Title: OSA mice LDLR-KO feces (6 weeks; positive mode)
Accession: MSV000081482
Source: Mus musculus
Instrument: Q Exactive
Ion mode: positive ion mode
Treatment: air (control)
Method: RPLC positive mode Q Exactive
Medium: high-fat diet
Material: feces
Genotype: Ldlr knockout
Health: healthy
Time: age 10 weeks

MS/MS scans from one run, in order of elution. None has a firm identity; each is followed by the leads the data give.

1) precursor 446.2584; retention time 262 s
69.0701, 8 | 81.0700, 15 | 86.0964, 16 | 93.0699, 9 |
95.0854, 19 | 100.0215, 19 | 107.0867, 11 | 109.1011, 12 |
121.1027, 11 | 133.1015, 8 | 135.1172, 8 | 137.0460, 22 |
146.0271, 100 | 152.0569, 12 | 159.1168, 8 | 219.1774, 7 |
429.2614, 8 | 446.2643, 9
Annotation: By mass alone: 159.1168 C12H15+, 135.1172 C10H15+, 133.1015 C10H13+, 109.1011 C8H13+, 107.0867 C8H11+, 95.0854 C7H11+, 93.0699 C7H9+, 86.0964 C5H12N+, 81.0700 C6H9+, 69.0701 C5H9+. No confident formula. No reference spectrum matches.

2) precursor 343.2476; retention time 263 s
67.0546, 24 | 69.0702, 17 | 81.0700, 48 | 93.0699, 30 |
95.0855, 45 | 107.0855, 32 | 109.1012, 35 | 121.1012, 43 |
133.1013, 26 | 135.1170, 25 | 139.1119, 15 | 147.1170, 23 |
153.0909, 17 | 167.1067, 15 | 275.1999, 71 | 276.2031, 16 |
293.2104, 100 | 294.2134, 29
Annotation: By mass alone: 147.1170 C11H15+, 135.1170 C10H15+, 133.1013 C10H13+, 109.1012 C8H13+, 107.0855 C8H11+, 95.0855 C7H11+, 93.0699 C7H9+, 81.0700 C6H9+, 69.0702 C5H9+, 67.0546 C5H7+. No confident formula. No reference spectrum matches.

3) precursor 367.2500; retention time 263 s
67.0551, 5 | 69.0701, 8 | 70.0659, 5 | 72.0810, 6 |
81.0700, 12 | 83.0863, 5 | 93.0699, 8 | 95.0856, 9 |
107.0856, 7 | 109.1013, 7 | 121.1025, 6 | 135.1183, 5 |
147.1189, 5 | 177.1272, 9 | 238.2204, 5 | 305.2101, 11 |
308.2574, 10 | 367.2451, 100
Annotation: By mass alone: 109.1013 C8H13+, 107.0856 C8H11+, 95.0856 C7H11+, 93.0699 C7H9+, 83.0863 C6H11+, 81.0700 C6H9+, 72.0810 C4H10N+, 70.0659 C4H8N+, 69.0701 C5H9+, 67.0551 C5H7+. No confident formula. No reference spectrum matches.

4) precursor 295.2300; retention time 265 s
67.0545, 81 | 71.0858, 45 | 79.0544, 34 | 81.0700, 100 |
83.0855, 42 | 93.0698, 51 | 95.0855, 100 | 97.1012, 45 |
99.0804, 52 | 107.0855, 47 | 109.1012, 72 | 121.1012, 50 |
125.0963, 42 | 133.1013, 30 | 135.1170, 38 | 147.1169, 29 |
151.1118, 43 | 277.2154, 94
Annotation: By mass alone: 95.0855 C7H11+, 93.0698 C7H9+, 83.0855 C6H11+, 81.0700 C6H9+, 79.0544 C6H7+, 71.0858 C5H11+, 67.0545 C5H7+. No confident formula. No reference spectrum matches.

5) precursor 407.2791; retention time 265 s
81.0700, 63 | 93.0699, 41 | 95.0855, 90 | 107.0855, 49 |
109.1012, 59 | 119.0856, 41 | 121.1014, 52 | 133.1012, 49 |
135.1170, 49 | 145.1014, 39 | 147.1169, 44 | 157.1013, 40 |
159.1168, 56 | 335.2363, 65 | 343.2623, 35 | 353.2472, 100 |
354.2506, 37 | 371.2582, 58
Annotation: Mass differences fit 2 H2O to 371.2582, 3 H2O to 353.2472, CH2O2 + H2O to 343.2623. By mass alone: 159.1168 C12H15+, 157.1013 C12H13+, 147.1169 C11H15+, 145.1014 C11H13+, 135.1170 C10H15+, 133.1012 C10H13+, 119.0856 C9H11+, 109.1012 C8H13+, 107.0855 C8H11+, 95.0855 C7H11+, 93.0699 C7H9+, 81.0700 C6H9+. No confident formula. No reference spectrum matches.

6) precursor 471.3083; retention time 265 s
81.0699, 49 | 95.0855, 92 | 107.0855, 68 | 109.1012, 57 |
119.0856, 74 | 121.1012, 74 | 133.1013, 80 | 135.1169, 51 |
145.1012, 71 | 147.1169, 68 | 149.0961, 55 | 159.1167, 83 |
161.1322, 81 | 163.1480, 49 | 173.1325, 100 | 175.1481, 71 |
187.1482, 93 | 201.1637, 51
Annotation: Composition C29H43O5+; not identified further. This scan alone may not settle the call.
Peaks:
201.1637 C15H21+
187.1482 C14H19+
175.1481 C13H19+
173.1325 C13H17+
163.1480 C12H19+
161.1322 C12H17+
159.1167 C12H15+
149.0961 C10H13O+
147.1169 C11H15+
145.1012 C11H13+
135.1169 C10H15+
133.1013 C10H13+
119.0856 C9H11+
109.1012 C8H13+
107.0855 C8H11+
95.0855 C7H11+
81.0699 C6H9+

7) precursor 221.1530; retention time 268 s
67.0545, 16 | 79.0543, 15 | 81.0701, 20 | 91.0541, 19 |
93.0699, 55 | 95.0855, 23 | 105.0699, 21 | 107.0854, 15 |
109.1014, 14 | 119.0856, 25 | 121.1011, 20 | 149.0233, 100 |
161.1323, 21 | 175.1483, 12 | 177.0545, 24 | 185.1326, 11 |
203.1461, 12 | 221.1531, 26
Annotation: Composition C14H21O2+; not identified further.
Peaks:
221.1531 C14H21O2+ (precursor)
185.1326 C14H17+ (2 H2O lost)
175.1483 C13H19+ (CH2O2 lost)
161.1323 C12H17+ (C2H4O2 lost)
119.0856 C9H11+
109.1014 C8H13+
107.0854 C8H11+
105.0699 C8H9+
95.0855 C7H11+
93.0699 C7H9+
91.0541 C7H7+
81.0701 C6H9+
79.0543 C6H7+
67.0545 C5H7+

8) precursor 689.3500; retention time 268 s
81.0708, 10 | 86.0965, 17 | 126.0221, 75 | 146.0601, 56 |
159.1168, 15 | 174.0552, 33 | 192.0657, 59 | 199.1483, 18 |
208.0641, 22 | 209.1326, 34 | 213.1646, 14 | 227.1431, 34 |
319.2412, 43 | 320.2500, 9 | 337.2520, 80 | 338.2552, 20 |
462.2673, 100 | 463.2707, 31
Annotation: Tentative composition C36H53N2O9S+.
Peaks:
227.1431 C16H19O+
213.1646 C16H21+
208.0641 C7H14NO4S+
199.1483 C15H19+
192.0657 C10H10NO3+
174.0552 C10H8NO2+
159.1168 C12H15+
146.0601 C9H8NO+
126.0221 C2H8NO3S+
86.0965 C5H12N+
81.0708 C6H9+

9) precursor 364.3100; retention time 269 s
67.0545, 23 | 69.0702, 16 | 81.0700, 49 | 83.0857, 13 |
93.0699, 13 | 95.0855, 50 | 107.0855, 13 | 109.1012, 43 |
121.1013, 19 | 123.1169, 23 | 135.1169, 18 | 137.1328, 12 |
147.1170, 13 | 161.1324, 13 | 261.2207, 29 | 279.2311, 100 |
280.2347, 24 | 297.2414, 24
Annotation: By mass alone: 161.1324 C12H17+, 147.1170 C11H15+, 137.1328 C10H17+, 135.1169 C10H15+, 123.1169 C9H15+, 109.1012 C8H13+, 107.0855 C8H11+, 95.0855 C7H11+, 93.0699 C7H9+, 83.0857 C6H11+, 81.0700 C6H9+, 69.0702 C5H9+, 67.0545 C5H7+. No confident formula. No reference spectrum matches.

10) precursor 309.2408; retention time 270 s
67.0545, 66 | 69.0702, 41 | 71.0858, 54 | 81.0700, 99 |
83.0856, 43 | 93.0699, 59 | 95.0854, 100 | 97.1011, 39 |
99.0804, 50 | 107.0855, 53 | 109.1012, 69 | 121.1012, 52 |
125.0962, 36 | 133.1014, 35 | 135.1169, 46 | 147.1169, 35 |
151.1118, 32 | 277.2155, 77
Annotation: A weak lead: FA 18:3;O methyl ester, C19H32O3, [M+H]+.
Peaks:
277.2155 C18H29O2+ (CH4O lost)
151.1118 C10H15O+
147.1169 C11H15+
135.1169 C10H15+
133.1014 C10H13+
125.0962 C8H13O+
109.1012 C8H13+
107.0855 C8H11+
99.0804 C6H11O+
97.1011 C7H13+
95.0854 C7H11+
93.0699 C7H9+
83.0856 C6H11+
81.0700 C6H9+
71.0858 C5H11+
69.0702 C5H9+
67.0545 C5H7+

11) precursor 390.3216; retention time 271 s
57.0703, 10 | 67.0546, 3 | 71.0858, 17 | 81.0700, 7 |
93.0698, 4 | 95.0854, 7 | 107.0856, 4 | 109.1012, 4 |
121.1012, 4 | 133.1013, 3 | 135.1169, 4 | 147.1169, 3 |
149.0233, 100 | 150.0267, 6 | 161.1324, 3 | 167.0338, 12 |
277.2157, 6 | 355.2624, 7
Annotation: By mass alone: 95.0854 C7H11+, 81.0700 C6H9+, 71.0858 C5H11+, 57.0703 C4H9+. No confident formula. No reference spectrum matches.

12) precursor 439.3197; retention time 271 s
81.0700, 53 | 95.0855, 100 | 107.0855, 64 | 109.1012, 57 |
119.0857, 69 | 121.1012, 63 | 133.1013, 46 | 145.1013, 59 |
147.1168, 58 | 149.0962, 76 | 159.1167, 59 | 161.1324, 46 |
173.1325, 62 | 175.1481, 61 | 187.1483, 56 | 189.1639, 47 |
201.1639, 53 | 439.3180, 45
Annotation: By mass alone: 173.1325 C13H17+, 161.1324 C12H17+, 159.1167 C12H15+, 147.1168 C11H15+, 145.1013 C11H13+, 133.1013 C10H13+, 119.0857 C9H11+, 109.1012 C8H13+, 107.0855 C8H11+, 95.0855 C7H11+, 81.0700 C6H9+. Formula candidates: C24H43N2O5+ (score 0.11, explains 100%). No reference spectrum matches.

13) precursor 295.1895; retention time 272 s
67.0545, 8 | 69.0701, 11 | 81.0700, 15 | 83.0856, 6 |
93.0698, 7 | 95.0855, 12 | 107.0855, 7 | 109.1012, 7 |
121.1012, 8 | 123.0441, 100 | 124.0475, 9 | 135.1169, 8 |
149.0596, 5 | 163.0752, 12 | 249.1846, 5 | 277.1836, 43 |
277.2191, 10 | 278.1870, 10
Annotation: Likely formula C17H26O4 ([M+H]+, ion C17H27O4+).
Possible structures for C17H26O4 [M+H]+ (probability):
O=C(O)CCCCCCCCCCc1cc(O)cc(O)c1 (in silico) (0.17)
11-(3,4-dihydroxyphenyl)undecanoic acid, O=C(O)CCCCCCCCCCc1ccc(O)c(O)c1 (0.08)
not listed (0.75)
Peaks:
249.1846 C16H25O2+ (CH2O2 lost)
163.0752 C10H11O2+
149.0596 C9H9O2+
135.1169 C10H15+
123.0441 C7H7O2+
109.1012 C8H13+
107.0855 C8H11+
95.0855 C7H11+
93.0698 C7H9+
83.0856 C6H11+
81.0700 C6H9+
69.0701 C5H9+
67.0545 C5H7+

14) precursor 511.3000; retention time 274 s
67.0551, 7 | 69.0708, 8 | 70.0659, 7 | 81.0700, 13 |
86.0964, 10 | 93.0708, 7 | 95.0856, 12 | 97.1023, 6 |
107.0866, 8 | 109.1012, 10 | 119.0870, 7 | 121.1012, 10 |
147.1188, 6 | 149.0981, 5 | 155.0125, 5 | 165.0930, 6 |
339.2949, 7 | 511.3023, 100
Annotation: By mass alone: 109.1012 C8H13+, 107.0866 C8H11+, 97.1023 C7H13+, 95.0856 C7H11+, 93.0708 C7H9+, 86.0964 C5H12N+, 81.0700 C6H9+, 70.0659 C4H8N+, 69.0708 C5H9+, 67.0551 C5H7+. No confident formula. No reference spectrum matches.

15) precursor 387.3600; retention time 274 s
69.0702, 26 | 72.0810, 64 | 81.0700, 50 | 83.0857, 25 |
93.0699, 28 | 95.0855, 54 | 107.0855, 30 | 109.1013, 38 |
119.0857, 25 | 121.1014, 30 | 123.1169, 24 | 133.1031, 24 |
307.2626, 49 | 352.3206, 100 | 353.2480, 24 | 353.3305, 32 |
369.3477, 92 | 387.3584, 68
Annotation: Mass differences fit H2O to 369.3477. By mass alone: 123.1169 C9H15+, 119.0857 C9H11+, 109.1013 C8H13+, 107.0855 C8H11+, 95.0855 C7H11+, 93.0699 C7H9+, 83.0857 C6H11+, 81.0700 C6H9+, 72.0810 C4H10N+, 69.0702 C5H9+. Formula candidates: C22H47N2O3+ (score 0.14, explains 82%). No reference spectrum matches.

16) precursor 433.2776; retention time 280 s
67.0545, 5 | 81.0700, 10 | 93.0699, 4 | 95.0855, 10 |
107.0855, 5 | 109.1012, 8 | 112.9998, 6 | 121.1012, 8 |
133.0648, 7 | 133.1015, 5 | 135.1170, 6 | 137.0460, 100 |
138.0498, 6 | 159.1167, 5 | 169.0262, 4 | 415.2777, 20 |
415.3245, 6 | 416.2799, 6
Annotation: Likely formula C23H36N4O4 ([M+H]+, ion C23H37N4O4+).
Peaks:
159.1167 C12H15+
137.0460 C5H5N4O+
135.1170 C10H15+
133.1015 C10H13+
133.0648 C9H9O+
109.1012 C8H13+
107.0855 C8H11+
95.0855 C7H11+
93.0699 C7H9+
81.0700 C6H9+
67.0545 C5H7+

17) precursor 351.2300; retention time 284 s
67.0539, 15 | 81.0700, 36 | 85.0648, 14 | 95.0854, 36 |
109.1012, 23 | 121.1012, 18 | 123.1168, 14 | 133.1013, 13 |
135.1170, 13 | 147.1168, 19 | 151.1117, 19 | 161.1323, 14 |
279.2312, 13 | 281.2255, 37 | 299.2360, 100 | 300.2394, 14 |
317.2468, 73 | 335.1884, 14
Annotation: Tentative composition C24H31O2+. Possibly formed in the source.
Peaks:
281.2255 C21H29+ (C3H2O2 lost)
161.1323 C12H17+
151.1117 C10H15O+
147.1168 C11H15+
135.1170 C10H15+
133.1013 C10H13+
123.1168 C9H15+
109.1012 C8H13+
95.0854 C7H11+
85.0648 C5H9O+
81.0700 C6H9+
67.0539 C5H7+

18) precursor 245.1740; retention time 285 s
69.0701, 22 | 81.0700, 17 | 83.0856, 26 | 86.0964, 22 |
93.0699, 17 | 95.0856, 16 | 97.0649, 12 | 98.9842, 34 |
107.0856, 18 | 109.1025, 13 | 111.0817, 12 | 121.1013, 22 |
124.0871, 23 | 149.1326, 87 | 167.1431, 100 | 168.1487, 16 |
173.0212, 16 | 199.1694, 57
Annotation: Mass differences fit CH2O2 to 199.1694. By mass alone: 111.0817 C7H11O+, 109.1025 C8H13+, 95.0856 C7H11+, 86.0964 C5H12N+, 83.0856 C6H11+, 81.0700 C6H9+, 69.0701 C5H9+. No confident formula. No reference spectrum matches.

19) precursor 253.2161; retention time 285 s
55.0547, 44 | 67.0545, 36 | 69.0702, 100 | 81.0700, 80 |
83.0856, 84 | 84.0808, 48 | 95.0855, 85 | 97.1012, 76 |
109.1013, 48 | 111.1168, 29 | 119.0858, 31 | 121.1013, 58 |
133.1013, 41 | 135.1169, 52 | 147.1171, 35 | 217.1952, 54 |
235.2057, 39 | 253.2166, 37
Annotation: Mass differences fit H2O to 235.2057, 2 H2O to 217.1952. By mass alone: 135.1169 C10H15+, 111.1168 C8H15+, 109.1013 C8H13+, 97.1012 C7H13+, 95.0855 C7H11+, 83.0856 C6H11+, 81.0700 C6H9+, 69.0702 C5H9+, 67.0545 C5H7+, 55.0547 C4H7+. No confident formula. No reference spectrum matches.

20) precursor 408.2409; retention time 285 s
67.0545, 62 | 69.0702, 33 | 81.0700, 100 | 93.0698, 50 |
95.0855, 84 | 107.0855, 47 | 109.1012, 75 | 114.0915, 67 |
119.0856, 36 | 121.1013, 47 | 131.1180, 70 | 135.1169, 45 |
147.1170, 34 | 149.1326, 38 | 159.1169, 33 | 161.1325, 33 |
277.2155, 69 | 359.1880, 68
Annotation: Tentative composition C19H38NO6S+.
Peaks:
359.1880 C18H31O5S+ (CH7NO lost)
277.2155 C18H29O2+
161.1325 C12H17+
159.1169 C12H15+
149.1326 C11H17+
147.1170 C11H15+
135.1169 C10H15+
119.0856 C9H11+
109.1012 C8H13+
107.0855 C8H11+
95.0855 C7H11+
93.0698 C7H9+
81.0700 C6H9+
69.0702 C5H9+
67.0545 C5H7+

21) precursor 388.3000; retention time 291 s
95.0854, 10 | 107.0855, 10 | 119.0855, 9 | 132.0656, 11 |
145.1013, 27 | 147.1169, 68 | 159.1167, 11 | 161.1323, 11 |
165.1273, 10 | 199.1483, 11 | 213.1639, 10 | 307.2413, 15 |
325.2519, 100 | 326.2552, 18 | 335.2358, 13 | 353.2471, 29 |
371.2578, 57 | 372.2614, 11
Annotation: By mass alone: 161.1323 C12H17+, 159.1167 C12H15+, 147.1169 C11H15+, 145.1013 C11H13+, 132.0656 C5H10NO3+, 119.0855 C9H11+, 107.0855 C8H11+, 95.0854 C7H11+. No confident formula. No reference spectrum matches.

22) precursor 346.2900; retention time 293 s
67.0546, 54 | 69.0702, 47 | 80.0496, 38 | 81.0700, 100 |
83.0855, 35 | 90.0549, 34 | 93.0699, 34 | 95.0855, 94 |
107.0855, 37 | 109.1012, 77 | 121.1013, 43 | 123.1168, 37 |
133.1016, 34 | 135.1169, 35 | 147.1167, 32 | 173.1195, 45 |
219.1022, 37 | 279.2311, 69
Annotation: By mass alone: 135.1169 C10H15+, 133.1016 C10H13+, 123.1168 C9H15+, 109.1012 C8H13+, 107.0855 C8H11+, 95.0855 C7H11+, 93.0699 C7H9+, 90.0549 C3H8NO2+, 83.0855 C6H11+, 81.0700 C6H9+, 80.0496 C5H6N+, 69.0702 C5H9+, 67.0546 C5H7+. No confident formula. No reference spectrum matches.

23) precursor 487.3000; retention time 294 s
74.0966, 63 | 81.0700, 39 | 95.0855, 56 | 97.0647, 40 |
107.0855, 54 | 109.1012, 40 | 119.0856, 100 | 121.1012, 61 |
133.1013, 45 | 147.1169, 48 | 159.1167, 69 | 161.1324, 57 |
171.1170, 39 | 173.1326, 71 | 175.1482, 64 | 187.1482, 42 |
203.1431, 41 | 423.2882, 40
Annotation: By mass alone: 173.1326 C13H17+, 171.1170 C13H15+, 161.1324 C12H17+, 159.1167 C12H15+, 147.1169 C11H15+, 133.1013 C10H13+, 119.0856 C9H11+, 109.1012 C8H13+, 107.0855 C8H11+, 95.0855 C7H11+, 81.0700 C6H9+, 74.0966 C4H12N+. Formula candidates: C24H43N2O8+ (score 0.12, explains 100%). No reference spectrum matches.

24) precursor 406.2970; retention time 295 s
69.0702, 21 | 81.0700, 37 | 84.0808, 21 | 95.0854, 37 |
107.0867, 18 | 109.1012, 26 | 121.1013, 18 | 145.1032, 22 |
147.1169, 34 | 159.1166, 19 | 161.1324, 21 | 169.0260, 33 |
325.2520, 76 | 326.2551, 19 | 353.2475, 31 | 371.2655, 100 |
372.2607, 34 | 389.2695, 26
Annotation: Mass differences fit NH3 to 389.2695. By mass alone: 161.1324 C12H17+, 159.1166 C12H15+, 147.1169 C11H15+, 109.1012 C8H13+, 107.0867 C8H11+, 95.0854 C7H11+, 84.0808 C5H10N+, 81.0700 C6H9+, 69.0702 C5H9+. No confident formula. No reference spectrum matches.

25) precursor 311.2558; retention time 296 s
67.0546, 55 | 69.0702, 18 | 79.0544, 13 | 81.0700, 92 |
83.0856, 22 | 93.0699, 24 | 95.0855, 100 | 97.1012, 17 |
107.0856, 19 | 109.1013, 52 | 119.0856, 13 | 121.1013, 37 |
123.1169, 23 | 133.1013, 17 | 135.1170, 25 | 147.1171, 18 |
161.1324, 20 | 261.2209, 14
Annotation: Composition C19H35O3+; not identified further. This scan alone may not settle the call.
Peaks:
261.2209 C18H29O+ (CH6O2 lost)
161.1324 C12H17+
147.1171 C11H15+
135.1170 C10H15+
133.1013 C10H13+
123.1169 C9H15+
119.0856 C9H11+
109.1013 C8H13+
107.0856 C8H11+
97.1012 C7H13+
95.0855 C7H11+
93.0699 C7H9+
83.0856 C6H11+
81.0700 C6H9+
79.0544 C6H7+
69.0702 C5H9+
67.0546 C5H7+
